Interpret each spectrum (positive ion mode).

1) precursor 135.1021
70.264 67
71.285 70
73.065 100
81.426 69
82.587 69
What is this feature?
The ion is C6H15O3+. A better scan would help confirm this. Some main peaks are unassigned, so the spectrum may be mixed. RT 3.8 min. Energy setting: 30.

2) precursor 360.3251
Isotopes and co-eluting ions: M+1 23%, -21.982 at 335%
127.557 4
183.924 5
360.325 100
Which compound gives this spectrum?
The ion is C22H43NNaO+. This ion alone may not settle the call. RT 3.8 min. Energy setting: 30.

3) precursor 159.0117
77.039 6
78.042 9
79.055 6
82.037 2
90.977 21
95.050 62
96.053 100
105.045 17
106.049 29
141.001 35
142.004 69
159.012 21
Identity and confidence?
The ion is C6H7O3S+. Some main peaks are unassigned, so the spectrum may be mixed. The spectrum may be mixed. RT 3.8 min. Energy setting: 30.

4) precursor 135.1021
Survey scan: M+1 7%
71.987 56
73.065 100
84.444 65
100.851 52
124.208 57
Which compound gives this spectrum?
Likely formula C6H14O3 ([M+H]+, ion C6H15O3+). Some main peaks are unassigned, so the spectrum may be mixed. RT 3.8 min. Energy setting: 30.

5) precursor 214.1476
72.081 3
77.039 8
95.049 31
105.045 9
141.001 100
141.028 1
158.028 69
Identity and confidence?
No confident match or formula. The spectrum may be mixed. RT 3.8 min. Energy setting: 30.

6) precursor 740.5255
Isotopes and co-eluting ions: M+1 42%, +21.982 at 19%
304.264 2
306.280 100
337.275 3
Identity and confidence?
[M+H]+ of C41H74NO8P; a weak lead is LNAPE 18:2/N-18:2, CCCCCC=CCC=CCCCCCCCC(=O)NCCOP(=O)(O)OCC(O)COC(=O)CCCCCCCC=CCC=CCCCCC or something close to it. Likely class: Glycerophospholipids. RT 3.9 min. Energy setting: 30.
Peaks:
- m/z 306.280 C20H36NO+
Ranked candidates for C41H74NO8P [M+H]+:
- LNAPE 18:2/N-18:2, CCCCCC=CCC=CCCCCCCCC(=O)NCCOP(=O)(O)OCC(O)COC(=O)CCCCCCCC=CCC=CCCCCC: 15%
- none of these: 85%

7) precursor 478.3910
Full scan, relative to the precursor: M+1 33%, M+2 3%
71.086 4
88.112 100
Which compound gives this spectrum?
Ion formula probably C29H52NO4+. RT 3.9 min. Energy setting: 30.
Peaks:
- m/z 88.112 C5H14N+

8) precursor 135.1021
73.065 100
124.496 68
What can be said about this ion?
Likely formula C6H14O3 ([M+H]+, ion C6H15O3+). A better scan would help confirm this. RT 3.9 min. Energy setting: 30.
Peaks:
- m/z 73.065 C4H9O+ (loss of C2H6O2)
Ranked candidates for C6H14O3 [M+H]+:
- 2-(2-Ethoxyethoxy)ethanol, CCOCCOCCO: 28%
- none of these: 72%

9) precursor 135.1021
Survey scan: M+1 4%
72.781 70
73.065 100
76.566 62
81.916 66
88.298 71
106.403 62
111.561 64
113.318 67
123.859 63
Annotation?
The ion is C6H15O3+. Some main peaks are unassigned, so the spectrum may be mixed. RT 4.0 min. Energy setting: 30.

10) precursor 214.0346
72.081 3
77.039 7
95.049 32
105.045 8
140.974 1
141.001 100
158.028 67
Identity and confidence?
Not annotated. The spectrum may be mixed. RT 4.0 min. Energy setting: 30.

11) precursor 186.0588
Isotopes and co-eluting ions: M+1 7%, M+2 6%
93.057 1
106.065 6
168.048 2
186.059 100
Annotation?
Ion formula probably C8H12NO2S+. A better scan would help confirm this. RT 4.0 min. Energy setting: 30.
Peaks:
- m/z 93.057 C6H7N+•
- m/z 106.065 C7H8N+ (loss of CH4O2S)
- m/z 168.048 C8H10NOS+ (loss of H2O)
- m/z 186.059 C8H12NO2S+ (precursor)

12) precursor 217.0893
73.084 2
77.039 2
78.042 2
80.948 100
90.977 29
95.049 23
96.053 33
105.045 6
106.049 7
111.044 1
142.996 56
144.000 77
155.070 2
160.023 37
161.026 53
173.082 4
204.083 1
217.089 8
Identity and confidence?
Mass differences fit C4H8 to 161.026. Low-mass fragments fit 95.049 C6H7O+. RT 4.0 min. Energy setting: 30.

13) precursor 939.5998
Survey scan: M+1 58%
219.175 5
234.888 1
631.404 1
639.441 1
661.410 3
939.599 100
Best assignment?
[M+Na]+ of C56H84O10, probably CC(C)(C)c1cc(CCC(=O)OCC(CO)(COC(=O)CCc2cc(C(C)(C)C)c(O)c(C(C)(C)C)c2)COC(=O)CCc2cc(C(C)(C)C)c(O)c(C(C)(C)C)c2)cc(C(C)(C)C)c1O. RT 4.0 min. Energy setting: 30.
Peaks:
- m/z 219.175 C15H23O+
- m/z 661.410 C39H58NaO7+
- m/z 939.599 C56H84NaO10+ (precursor)
Ranked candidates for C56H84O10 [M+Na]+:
- CC(C)(C)c1cc(CCC(=O)OCC(CO)(COC(=O)CCc2cc(C(C)(C)C)c(O)c(C(C)(C)C)c2)COC(=O)CCc2cc(C(C)(C)C)c(O)c(C(C)(C)C)c2)cc(C(C)(C)C)c1O: 72%
- none of these: 28%

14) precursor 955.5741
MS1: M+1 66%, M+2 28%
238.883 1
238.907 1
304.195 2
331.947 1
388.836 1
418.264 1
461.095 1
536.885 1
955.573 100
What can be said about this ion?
Ion formula probably C56H84KO10+. This ion alone may not settle the call. RT 4.0 min. Energy setting: 30.

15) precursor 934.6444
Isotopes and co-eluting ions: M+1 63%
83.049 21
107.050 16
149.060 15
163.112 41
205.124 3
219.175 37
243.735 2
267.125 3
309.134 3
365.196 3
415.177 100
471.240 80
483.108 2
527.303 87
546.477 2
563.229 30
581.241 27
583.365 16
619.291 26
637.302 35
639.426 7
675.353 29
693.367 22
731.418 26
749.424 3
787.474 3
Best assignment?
[M+NH4]+ of C56H84O10, probably CC(C)(C)c1cc(CCC(=O)OCC(CO)(COC(=O)CCc2cc(C(C)(C)C)c(O)c(C(C)(C)C)c2)COC(=O)CCc2cc(C(C)(C)C)c(O)c(C(C)(C)C)c2)cc(C(C)(C)C)c1O. RT 4.0 min. Energy setting: 30.
Peaks:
- m/z 83.049 C5H7O+
- m/z 107.050 C7H7O+ hydroxybenzyl
- m/z 149.060 C9H9O2+
- m/z 163.112 C11H15O+
- m/z 219.175 C15H23O+
- m/z 415.177 C23H27O7+
- m/z 471.240 C27H35O7+
- m/z 527.303 C31H43O7+
- m/z 581.241 C32H37O10+
- m/z 583.365 C35H51O7+
- m/z 637.302 C36H45O10+
- m/z 639.426 C39H59O7+
- m/z 693.367 C40H53O10+
Ranked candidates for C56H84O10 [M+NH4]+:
- CC(C)(C)c1cc(CCC(=O)OCC(CO)(COC(=O)CCc2cc(C(C)(C)C)c(O)c(C(C)(C)C)c2)COC(=O)CCc2cc(C(C)(C)C)c(O)c(C(C)(C)C)c2)cc(C(C)(C)C)c1O: 75%
- none of these: 25%

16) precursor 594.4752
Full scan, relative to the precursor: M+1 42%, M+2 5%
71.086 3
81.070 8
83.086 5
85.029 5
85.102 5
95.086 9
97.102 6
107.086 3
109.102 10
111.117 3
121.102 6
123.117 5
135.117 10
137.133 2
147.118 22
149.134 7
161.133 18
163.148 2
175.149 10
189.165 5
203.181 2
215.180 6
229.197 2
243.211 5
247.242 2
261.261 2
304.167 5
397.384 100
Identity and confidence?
Likely Daucosterol, CCC(CCC(C)C1CCC2C3CC=C4CC(OC5OC(CO)C(O)C(O)C5O)CCC4(C)C3CCC12C)C(C)C or a close isomer (C35H60O6, [M+NH4]+). Likely class: Steroids and steroid derivatives. RT 4.1 min. Energy setting: 30.
Peaks:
- m/z 81.070 C6H9+
- m/z 83.086 C6H11+
- m/z 85.029 C4H5O2+
- m/z 85.102 C6H13+
- m/z 95.086 C7H11+
- m/z 97.102 C7H13+
- m/z 109.102 C8H13+
- m/z 121.102 C9H13+
- m/z 123.117 C9H15+
- m/z 135.117 C10H15+
- m/z 147.118 C11H15+
- m/z 149.134 C11H17+
- m/z 161.133 C12H17+
- m/z 175.149 C13H19+
- m/z 189.165 C14H21+
- m/z 215.180 C16H23+
- m/z 243.211 C18H27+
- m/z 397.384 C29H49+ (loss of C6H15NO6)
Ranked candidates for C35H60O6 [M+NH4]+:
- Daucosterol, CCC(CCC(C)C1CCC2C3CC=C4CC(OC5OC(CO)C(O)C(O)C5O)CCC4(C)C3CCC12C)C(C)C: 45%
- CCC(CCC(C)C1CCC2C3CC=C4CC(OC5C(O)C(O)OC(CO)C5O)CCC4(C)C3CCC12C)C(C)C: 5%
- CCC(CCC(C)C1CCC2(C)C3CC=C4CC(OC5OC(CO)C(O)C(O)C5O)CCC4C3CCC12C)C(C)C: 4%
- none of these: 46%

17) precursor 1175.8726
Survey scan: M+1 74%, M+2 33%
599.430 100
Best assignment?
The ion is C70H120NaO12+. This ion alone may not settle the call. Some main peaks are unassigned, so the spectrum may be mixed. RT 4.1 min. Energy setting: 30.

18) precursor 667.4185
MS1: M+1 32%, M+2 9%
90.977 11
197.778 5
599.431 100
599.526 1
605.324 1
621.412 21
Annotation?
Ranked ion formulas (unconfirmed): C31H65NaO11P+ 0.41. Mass differences fit CH2O2 to 621.412. RT 4.1 min. Energy setting: 30.

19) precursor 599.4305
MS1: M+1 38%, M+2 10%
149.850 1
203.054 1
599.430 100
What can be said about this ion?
The ion is C35H60NaO6+. This ion alone may not settle the call. RT 4.1 min. Energy setting: 30.

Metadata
Source: Homo sapiens
Mass spectrometer: Thermo Q Exactive Plus Orbitrap
Sample metadata: time: time point 7; method: CSH, positive mode; material: jejunum lumen supernatant; factor: Time point 7
Study: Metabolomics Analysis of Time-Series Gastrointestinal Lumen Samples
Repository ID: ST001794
